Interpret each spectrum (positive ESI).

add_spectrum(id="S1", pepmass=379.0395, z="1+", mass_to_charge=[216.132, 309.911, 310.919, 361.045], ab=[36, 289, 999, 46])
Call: Likely inorganic or metal-containing ion. (p = 0.65). Retention 16.1 min. CE 35.

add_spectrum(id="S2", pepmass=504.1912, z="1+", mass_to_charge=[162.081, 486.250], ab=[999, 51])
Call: Tentative composition C18H34NO15+. Much of the strong signal is not assigned to this ion. Retention 6.6 min. CE 35.

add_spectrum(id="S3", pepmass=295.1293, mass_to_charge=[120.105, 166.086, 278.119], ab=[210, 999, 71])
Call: Tentative composition C14H19N2O5+. (p = 0.58). Retention 17.2 min. CE 35.
Fragment ions: m/z 166.086 C9H12NO2+
Chance of each structure for C14H18N2O5 [M+H]+: Glutamylphenylalanine, NC(CCC(=O)NC(Cc1ccccc1)C(=O)O)C(=O)O 0.26 | something else 0.74

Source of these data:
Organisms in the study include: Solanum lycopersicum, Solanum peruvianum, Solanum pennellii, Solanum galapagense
Mass spectrometer: LTQ-FT (Thermo Fisher Scientific)
Sample metadata: organism: Solanum pimpinellifolium; tissue: fruit; cultivar: LA1589
Title: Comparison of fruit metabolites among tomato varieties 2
